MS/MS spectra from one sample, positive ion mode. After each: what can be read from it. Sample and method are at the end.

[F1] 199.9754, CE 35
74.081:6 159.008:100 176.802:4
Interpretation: Likely inorganic or metal-containing ion. A better scan would help confirm this. Estimated probability 0.78. It comes off at 853 s.

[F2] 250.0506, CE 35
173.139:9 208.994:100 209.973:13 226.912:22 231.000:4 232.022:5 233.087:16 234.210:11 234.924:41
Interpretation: Likely inorganic or metal-containing ion. A better scan would help confirm this. Estimated probability 0.78. It comes off at 855 s.

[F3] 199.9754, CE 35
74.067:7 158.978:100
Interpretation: Likely inorganic or metal-containing ion. A better scan would help confirm this. Estimated probability 0.78. The spectrum may be mixed. It comes off at 855 s.

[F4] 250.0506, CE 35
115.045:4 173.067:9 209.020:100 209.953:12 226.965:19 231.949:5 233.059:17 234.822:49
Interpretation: Likely inorganic or metal-containing ion. A better scan would help confirm this. Estimated probability 0.78. It comes off at 858 s.

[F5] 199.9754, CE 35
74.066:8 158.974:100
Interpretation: Likely inorganic or metal-containing ion. Estimated probability 0.65. It comes off at 858 s.

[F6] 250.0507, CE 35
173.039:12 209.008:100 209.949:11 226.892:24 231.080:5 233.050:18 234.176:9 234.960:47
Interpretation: Likely inorganic or metal-containing ion. A better scan would help confirm this. Estimated probability 0.78. It comes off at 860 s.

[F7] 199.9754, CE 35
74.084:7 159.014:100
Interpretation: Likely inorganic or metal-containing ion. A better scan would help confirm this. Estimated probability 0.78. It comes off at 861 s.

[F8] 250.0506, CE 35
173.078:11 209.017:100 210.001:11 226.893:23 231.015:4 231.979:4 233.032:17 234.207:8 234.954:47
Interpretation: Likely inorganic or metal-containing ion. A better scan would help confirm this. Estimated probability 0.78. It comes off at 863 s.

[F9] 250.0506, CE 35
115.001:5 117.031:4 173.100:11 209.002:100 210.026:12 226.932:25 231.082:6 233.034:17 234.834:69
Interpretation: Likely inorganic or metal-containing ion. A better scan would help confirm this. Estimated probability 0.78. It comes off at 865 s.

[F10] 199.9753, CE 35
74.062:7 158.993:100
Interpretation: Likely inorganic or metal-containing ion. A better scan would help confirm this. Estimated probability 0.78. It comes off at 866 s.

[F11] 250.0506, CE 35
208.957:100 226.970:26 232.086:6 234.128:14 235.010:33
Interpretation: Likely inorganic or metal-containing ion. A better scan would help confirm this. Estimated probability 0.78. It comes off at 868 s.

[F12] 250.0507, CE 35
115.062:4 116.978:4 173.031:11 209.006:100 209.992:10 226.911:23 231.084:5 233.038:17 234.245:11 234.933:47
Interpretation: Likely inorganic or metal-containing ion. A better scan would help confirm this. Estimated probability 0.78. It comes off at 871 s.

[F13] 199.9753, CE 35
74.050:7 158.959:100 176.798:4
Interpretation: Likely inorganic or metal-containing ion. A better scan would help confirm this. Estimated probability 0.78. It comes off at 871 s.

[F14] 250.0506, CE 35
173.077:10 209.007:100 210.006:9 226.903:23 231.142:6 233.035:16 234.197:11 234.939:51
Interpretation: Likely inorganic or metal-containing ion. A better scan would help confirm this. Estimated probability 0.78. It comes off at 873 s.

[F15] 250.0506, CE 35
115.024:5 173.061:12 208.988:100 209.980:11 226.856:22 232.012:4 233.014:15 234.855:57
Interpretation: Likely inorganic or metal-containing ion. A better scan would help confirm this. Estimated probability 0.78. It comes off at 876 s.

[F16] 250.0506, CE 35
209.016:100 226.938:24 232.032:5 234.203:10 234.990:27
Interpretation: Likely inorganic or metal-containing ion. A better scan would help confirm this. Estimated probability 0.78. It comes off at 879 s.

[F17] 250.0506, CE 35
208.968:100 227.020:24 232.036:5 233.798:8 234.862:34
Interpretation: Likely inorganic or metal-containing ion. A better scan would help confirm this. Estimated probability 0.78. It comes off at 882 s.

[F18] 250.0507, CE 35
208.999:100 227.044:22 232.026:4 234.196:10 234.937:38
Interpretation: Likely inorganic or metal-containing ion. A better scan would help confirm this. Estimated probability 0.78. It comes off at 884 s.

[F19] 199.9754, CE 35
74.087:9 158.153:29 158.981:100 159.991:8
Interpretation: Likely inorganic or metal-containing ion. A better scan would help confirm this. Estimated probability 0.78. The spectrum may be mixed. It comes off at 886 s.

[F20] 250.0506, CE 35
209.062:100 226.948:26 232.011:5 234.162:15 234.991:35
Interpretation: Likely inorganic or metal-containing ion. A better scan would help confirm this. Estimated probability 0.78. It comes off at 887 s.

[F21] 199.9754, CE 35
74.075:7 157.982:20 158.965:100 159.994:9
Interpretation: Likely inorganic or metal-containing ion. A better scan would help confirm this. Estimated probability 0.78. The spectrum may be mixed. It comes off at 889 s.

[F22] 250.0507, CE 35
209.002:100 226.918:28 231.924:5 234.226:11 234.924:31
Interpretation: Likely inorganic or metal-containing ion. A better scan would help confirm this. Estimated probability 0.78. It comes off at 889 s.

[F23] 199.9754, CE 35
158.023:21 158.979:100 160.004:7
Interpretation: Likely inorganic or metal-containing ion. A better scan would help confirm this. Estimated probability 0.78. The spectrum may be mixed. It comes off at 892 s.

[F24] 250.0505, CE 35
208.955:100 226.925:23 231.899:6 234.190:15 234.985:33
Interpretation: Likely inorganic or metal-containing ion. Estimated probability 0.65. It comes off at 892 s.

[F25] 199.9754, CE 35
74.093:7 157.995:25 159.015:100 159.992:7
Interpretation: Likely inorganic or metal-containing ion. A better scan would help confirm this. Estimated probability 0.78. The spectrum may be mixed. It comes off at 894 s.

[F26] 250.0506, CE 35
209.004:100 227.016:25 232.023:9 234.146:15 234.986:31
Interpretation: Likely inorganic or metal-containing ion. A better scan would help confirm this. Estimated probability 0.78. It comes off at 895 s.

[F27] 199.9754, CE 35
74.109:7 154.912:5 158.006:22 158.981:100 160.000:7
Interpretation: Likely inorganic or metal-containing ion. Estimated probability 0.80. The spectrum may be mixed. It comes off at 897 s.

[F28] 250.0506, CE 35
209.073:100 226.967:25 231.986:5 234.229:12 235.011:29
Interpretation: Likely inorganic or metal-containing ion. A better scan would help confirm this. Estimated probability 0.78. It comes off at 897 s.

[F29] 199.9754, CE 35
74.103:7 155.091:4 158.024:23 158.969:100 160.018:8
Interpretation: Likely inorganic or metal-containing ion. A better scan would help confirm this. Estimated probability 0.78. The spectrum may be mixed. It comes off at 899 s.

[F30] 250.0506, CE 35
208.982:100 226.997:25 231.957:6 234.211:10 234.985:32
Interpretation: Likely inorganic or metal-containing ion. A better scan would help confirm this. Estimated probability 0.78. It comes off at 900 s.

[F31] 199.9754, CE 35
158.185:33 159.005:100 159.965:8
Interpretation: Likely inorganic or metal-containing ion. A better scan would help confirm this. Estimated probability 0.78. The spectrum may be mixed. It comes off at 902 s.

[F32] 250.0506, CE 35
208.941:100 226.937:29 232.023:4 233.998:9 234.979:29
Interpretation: Likely inorganic or metal-containing ion. Estimated probability 0.80. It comes off at 902 s.

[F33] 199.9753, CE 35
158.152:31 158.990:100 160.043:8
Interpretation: Likely inorganic or metal-containing ion. A better scan would help confirm this. Estimated probability 0.78. The spectrum may be mixed. It comes off at 905 s.

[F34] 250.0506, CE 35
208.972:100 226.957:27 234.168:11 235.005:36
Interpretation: Likely inorganic or metal-containing ion. Estimated probability 0.80. It comes off at 905 s.

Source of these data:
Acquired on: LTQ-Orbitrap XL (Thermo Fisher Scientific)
Sample: blank or medium control
Dataset: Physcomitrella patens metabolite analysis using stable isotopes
